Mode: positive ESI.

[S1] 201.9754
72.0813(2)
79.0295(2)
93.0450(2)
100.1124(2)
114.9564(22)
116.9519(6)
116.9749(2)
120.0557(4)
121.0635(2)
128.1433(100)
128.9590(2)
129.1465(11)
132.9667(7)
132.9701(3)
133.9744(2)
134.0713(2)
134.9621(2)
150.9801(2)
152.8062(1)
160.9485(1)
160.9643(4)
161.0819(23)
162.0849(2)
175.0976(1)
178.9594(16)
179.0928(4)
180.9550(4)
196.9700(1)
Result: Reads as inorganic or metal-containing ion. This scan alone may not settle the call. Estimated probability 0.78. Eluted at 492 s.

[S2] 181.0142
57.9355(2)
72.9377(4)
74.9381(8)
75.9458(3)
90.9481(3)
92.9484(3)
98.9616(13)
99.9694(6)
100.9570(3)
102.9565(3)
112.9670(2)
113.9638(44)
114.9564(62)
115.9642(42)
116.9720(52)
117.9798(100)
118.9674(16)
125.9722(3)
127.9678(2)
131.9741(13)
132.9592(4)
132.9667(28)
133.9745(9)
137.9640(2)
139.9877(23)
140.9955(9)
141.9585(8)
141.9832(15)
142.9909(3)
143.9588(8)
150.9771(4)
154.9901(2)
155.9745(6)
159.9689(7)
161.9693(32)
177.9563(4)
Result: Reads as inorganic or metal-containing ion. Estimated probability 0.80. Eluted at 493 s.

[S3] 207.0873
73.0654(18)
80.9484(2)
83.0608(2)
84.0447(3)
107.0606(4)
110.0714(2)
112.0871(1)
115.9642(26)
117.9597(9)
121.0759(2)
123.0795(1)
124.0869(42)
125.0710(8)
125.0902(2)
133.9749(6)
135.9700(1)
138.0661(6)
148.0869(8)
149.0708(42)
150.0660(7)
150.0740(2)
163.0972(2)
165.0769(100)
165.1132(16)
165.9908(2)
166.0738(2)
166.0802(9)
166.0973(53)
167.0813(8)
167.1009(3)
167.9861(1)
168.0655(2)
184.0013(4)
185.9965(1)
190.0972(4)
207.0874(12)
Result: Precursor loses C2H2O to 165.0769. By mass alone: 148.0869 C8H10N3+, 138.0661 C6H8N3O+, 125.0710 C6H9N2O+, 124.0869 C6H10N3+, 73.0654 C4H9O+. Eluted at 493 s.

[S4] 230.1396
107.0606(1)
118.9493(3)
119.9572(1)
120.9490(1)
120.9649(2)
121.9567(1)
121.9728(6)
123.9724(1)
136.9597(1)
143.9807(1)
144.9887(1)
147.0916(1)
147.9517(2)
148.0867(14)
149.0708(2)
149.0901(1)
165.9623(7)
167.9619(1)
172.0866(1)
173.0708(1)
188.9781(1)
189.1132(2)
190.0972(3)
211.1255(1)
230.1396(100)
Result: The ion is C12H16N5+. This scan alone may not settle the call. Eluted at 494 s.

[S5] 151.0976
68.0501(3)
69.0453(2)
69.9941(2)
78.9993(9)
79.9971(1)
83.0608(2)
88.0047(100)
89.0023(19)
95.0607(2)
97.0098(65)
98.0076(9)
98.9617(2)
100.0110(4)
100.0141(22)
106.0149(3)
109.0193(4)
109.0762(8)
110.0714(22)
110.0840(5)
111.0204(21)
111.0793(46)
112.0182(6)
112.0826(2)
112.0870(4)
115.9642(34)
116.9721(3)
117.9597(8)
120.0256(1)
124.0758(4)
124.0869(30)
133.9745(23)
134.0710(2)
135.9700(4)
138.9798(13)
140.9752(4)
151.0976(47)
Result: The ion is C7H11N4+. This scan alone may not settle the call. Much of the strong signal is not assigned to this ion. Eluted at 494 s.

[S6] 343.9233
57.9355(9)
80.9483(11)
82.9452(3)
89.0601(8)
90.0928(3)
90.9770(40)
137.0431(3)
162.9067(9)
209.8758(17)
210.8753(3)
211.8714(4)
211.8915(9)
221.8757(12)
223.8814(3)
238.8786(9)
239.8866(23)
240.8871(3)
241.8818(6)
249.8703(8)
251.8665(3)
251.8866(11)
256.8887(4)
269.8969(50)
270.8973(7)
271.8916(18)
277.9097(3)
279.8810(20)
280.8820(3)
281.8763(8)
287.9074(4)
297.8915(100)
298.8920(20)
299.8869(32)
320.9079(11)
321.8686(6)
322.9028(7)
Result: Reads as inorganic or metal-containing ion. Estimated probability 0.80. Eluted at 494 s.

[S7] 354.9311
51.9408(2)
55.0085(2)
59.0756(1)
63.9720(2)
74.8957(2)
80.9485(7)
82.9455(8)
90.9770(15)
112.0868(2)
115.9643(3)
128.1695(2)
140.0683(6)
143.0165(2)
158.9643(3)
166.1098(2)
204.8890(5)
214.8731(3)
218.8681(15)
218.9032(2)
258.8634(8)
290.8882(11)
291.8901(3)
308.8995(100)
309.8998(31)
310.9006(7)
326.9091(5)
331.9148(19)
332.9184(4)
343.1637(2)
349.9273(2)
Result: Reads as inorganic or metal-containing ion. Estimated probability 0.80. Eluted at 495 s.

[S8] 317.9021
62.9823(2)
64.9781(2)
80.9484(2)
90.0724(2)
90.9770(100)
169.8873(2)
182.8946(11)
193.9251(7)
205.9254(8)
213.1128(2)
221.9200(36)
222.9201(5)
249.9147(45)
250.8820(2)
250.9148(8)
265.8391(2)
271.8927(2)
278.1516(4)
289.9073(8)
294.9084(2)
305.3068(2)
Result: Reads as inorganic or metal-containing ion. Estimated probability 0.80. Eluted at 495 s.

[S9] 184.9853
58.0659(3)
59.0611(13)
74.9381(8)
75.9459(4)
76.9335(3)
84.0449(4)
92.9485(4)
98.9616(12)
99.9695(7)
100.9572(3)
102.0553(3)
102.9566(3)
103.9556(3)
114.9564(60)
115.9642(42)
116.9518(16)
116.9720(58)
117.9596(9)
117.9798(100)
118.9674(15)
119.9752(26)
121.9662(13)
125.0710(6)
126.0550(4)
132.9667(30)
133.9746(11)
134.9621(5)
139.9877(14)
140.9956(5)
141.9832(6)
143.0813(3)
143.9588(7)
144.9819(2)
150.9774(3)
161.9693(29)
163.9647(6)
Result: Reads as inorganic or metal-containing ion. This scan alone may not settle the call. Estimated probability 0.76. Eluted at 496 s.

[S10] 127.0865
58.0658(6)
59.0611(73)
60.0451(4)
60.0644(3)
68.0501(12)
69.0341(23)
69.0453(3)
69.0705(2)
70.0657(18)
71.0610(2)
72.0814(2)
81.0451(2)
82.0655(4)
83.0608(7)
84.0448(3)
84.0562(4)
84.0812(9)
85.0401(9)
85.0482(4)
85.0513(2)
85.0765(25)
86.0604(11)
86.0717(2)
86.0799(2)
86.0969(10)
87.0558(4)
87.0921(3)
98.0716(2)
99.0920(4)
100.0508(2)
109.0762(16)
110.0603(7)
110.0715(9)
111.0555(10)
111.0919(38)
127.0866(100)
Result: C6H11N2O+; most likely C6H10N2O as [M+H]+. No structure assigned. Estimated probability 0.85. Eluted at 496 s.
Peaks:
- 58.0658 C3H8N+ (C3H3NO lost)
- 59.0611 C2H7N2+ (C4H4O lost)
- 60.0451 C2H6NO+ (C4H5N lost)
- 68.0501 C4H6N+ (C2H5NO lost)
- 69.0341 C4H5O+ (C2H6N2 lost)
- 69.0453 C3H5N2+ (C3H6O lost)
- 70.0657 C4H8N+ (C2H3NO lost)
- 82.0655 C5H8N+ (CH3NO lost)
- 83.0608 C4H7N2+ (C2H4O lost)
- 84.0448 C4H6NO+ (C2H5N lost)
- 84.0812 C5H10N+ (HNCO lost)
- 85.0401 C3H5N2O+ (C3H6 lost)
- 85.0765 C4H9N2+ (C2H2O lost)
- 86.0604 C4H8NO+ (C2H3N lost)
- 87.0558 C3H7N2O+ (C3H4 lost)
- 99.0920 C5H11N2+ (CO lost)
- 109.0762 C6H9N2+ (H2O lost)
- 110.0603 C6H8NO+ (NH3 lost)
- 111.0555 C5H7N2O+ (CH4 lost)
- 127.0866 C6H11N2O+ (precursor)

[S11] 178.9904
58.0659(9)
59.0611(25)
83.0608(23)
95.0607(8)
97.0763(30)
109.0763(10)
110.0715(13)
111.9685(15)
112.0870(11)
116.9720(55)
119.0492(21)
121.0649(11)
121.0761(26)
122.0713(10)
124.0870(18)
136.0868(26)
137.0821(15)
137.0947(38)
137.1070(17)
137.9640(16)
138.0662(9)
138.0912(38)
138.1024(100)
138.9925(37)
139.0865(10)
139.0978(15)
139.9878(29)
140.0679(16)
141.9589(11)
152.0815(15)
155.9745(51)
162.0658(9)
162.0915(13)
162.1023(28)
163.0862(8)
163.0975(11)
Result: Reads as inorganic or metal-containing ion. This scan alone may not settle the call. Estimated probability 0.78. Eluted at 496 s.

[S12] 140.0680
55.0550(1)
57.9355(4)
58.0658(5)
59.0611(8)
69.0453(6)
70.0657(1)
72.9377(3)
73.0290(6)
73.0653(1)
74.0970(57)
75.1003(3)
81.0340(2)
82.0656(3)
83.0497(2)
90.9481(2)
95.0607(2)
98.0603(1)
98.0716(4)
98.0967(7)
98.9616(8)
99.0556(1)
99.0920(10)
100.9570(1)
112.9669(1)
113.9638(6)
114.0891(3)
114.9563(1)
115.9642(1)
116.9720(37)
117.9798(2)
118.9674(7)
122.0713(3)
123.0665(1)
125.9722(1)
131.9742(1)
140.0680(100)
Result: By mass alone: 98.0716 C4H8N3+, 73.0290 C3H5O2+, 69.0453 C3H5N2+. Eluted at 497 s.

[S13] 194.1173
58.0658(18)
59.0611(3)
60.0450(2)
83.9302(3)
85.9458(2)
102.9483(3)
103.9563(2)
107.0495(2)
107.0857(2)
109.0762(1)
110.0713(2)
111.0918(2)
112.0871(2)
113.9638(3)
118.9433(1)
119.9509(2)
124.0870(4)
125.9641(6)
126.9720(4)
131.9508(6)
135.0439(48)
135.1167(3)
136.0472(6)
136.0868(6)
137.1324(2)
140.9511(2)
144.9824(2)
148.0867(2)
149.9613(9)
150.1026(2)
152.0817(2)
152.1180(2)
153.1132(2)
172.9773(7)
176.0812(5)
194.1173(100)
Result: C11H16NO2+; most likely C11H15NO2 as [M+H]+. No structure assigned. Estimated probability 0.86. Eluted at 497 s.
Peaks:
- 58.0658 C3H8N+
- 107.0495 C7H7O+ (C4H9NO lost)
- 107.0857 C8H11+ (C3H5NO2 lost)
- 135.0439 C8H7O2+ (C3H9N lost)
- 135.1167 C10H15+ (CHNO2 lost)
- 194.1173 C11H16NO2+ (precursor)

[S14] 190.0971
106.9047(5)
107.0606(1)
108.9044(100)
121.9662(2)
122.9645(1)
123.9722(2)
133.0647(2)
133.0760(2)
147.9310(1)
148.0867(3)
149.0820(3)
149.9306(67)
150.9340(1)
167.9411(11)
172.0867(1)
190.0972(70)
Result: Reads as inorganic or metal-containing ion. This scan alone may not settle the call. Estimated probability 0.78. Eluted at 497 s.

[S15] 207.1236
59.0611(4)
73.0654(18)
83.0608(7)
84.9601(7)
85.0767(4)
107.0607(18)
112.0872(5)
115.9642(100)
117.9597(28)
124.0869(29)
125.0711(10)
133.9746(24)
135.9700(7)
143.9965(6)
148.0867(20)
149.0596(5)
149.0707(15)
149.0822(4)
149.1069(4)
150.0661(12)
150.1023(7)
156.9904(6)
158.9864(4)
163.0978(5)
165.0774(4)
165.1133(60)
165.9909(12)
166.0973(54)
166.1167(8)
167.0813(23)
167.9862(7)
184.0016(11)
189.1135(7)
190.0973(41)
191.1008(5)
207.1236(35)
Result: The ion is C10H15N4O+. This scan alone may not settle the call. Estimated probability 0.97. Eluted at 498 s.
Peaks:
- 59.0611 C2H7N2+
- 73.0654 C4H9O+
- 83.0608 C4H7N2+
- 85.0767 C4H9N2+
- 107.0607 C6H7N2+
- 112.0872 C5H10N3+ (C5H5NO lost)
- 124.0869 C6H10N3+ (C4H5NO lost)
- 125.0711 C6H9N2O+ (C4H6N2 lost)
- 148.0867 C8H10N3+ (C2H5NO lost)
- 149.0707 C8H9N2O+ (C2H6N2 lost)
- 150.0661 C7H8N3O+ (C3H7N lost)
- 150.1023 C8H12N3+ (C2H3NO lost)
- 163.0978 C8H11N4+ (C2H4O lost)
- 165.1133 C8H13N4+ (C2H2O lost)
- 166.0973 C8H12N3O+ (C2H3N lost)
- 189.1135 C10H13N4+ (H2O lost)
- 190.0973 C10H12N3O+ (NH3 lost)
- 207.1236 C10H15N4O+ (precursor)

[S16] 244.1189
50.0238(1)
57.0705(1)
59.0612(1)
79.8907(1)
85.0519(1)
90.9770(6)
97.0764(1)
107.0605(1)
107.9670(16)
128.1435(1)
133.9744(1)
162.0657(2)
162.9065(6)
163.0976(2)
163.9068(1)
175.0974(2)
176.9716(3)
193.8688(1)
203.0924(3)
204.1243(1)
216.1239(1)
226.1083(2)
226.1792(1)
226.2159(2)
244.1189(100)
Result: Precursor loses H2O to 226.1083. By mass alone: 163.0976 C8H11N4+, 162.0657 C8H8N3O+, 107.0605 C6H7N2+, 97.0764 C5H9N2+. Eluted at 498 s.

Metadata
MS platform: Q Exactive
Run type: blank
Data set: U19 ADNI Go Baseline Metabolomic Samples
Keywords: plasma
